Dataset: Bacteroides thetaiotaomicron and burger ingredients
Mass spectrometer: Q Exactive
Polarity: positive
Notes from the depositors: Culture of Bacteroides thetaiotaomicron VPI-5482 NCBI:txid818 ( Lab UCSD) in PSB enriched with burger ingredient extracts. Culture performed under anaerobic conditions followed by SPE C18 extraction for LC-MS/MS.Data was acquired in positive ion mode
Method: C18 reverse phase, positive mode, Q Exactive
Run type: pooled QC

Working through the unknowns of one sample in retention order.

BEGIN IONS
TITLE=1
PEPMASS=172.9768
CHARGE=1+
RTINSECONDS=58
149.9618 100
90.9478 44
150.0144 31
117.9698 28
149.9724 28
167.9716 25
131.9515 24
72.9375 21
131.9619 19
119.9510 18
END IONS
Reads as inorganic or metal-containing ion. Estimated probability 0.80.

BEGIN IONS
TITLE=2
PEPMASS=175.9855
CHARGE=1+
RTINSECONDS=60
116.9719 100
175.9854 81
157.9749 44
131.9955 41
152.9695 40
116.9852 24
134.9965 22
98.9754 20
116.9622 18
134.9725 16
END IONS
Reads as inorganic or metal-containing ion. Estimated probability 0.80.

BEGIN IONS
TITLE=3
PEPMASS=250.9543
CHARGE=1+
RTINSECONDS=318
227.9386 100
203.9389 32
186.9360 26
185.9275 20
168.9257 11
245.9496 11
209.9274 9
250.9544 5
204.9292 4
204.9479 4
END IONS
Reads as inorganic or metal-containing ion. Estimated probability 0.80.

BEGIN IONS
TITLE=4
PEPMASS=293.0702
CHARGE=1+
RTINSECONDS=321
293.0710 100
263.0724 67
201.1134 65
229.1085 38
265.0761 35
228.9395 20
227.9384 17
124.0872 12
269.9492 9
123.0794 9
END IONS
Formula candidates: C12H13N4O3S+, score 0.19. Losses from the precursor: CO to 265.0761.

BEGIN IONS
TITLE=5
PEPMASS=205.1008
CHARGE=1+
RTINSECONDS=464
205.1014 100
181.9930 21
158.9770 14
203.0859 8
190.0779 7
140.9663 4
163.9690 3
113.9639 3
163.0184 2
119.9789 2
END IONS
Ion formula C16H13+; adduct and structure open. May be an in-source fragment.

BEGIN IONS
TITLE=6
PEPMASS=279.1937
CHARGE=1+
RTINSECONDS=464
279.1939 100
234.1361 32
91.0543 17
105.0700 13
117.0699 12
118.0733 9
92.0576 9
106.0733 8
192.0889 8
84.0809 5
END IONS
Tentative composition C20H24N+. What was isolated is the M+1 isotope of that ion.

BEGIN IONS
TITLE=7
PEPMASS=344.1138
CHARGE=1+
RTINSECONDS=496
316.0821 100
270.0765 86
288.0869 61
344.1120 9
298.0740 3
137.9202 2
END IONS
Tentative composition C18H18NO6+. Estimated probability 0.74.
Annotated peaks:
  344.1120 = C18H18NO6+ (precursor)
  316.0821 = C16H14NO6+ (C2H4 lost)
  288.0869 = C15H14NO5+ (C3H4O lost)
  270.0765 = C15H12NO4+ (C3H6O2 lost)

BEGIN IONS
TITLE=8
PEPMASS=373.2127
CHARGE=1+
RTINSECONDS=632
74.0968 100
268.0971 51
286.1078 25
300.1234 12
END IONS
Formula candidates: C21H29N2O4+, score 0.59. Under C21H29N2O4+: main product ions: 300.1234 C17H18NO4+, 286.1078 C16H16NO4+, 74.0968 C4H12N+.

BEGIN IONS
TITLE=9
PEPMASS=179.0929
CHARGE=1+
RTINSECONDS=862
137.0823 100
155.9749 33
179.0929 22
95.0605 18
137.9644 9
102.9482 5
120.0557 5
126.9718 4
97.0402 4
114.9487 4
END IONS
Likely formula C8H10N4O ([M+H]+, ion C8H11N4O+). This scan alone may not settle the call. Estimated probability 0.85.
Annotated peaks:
  179.0929 = C8H11N4O+ (precursor)
  137.0823 = C6H9N4+ (C2H2O lost)
  120.0557 = C6H6N3+ (C2H5NO lost)
  95.0605 = C5H7N2+ (C3H4N2O lost)

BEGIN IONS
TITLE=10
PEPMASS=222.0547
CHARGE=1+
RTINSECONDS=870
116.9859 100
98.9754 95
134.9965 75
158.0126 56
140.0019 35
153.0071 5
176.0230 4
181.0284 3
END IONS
Likely calcium adduct ion: CaC8H12N3O2+. Estimated probability 0.70.
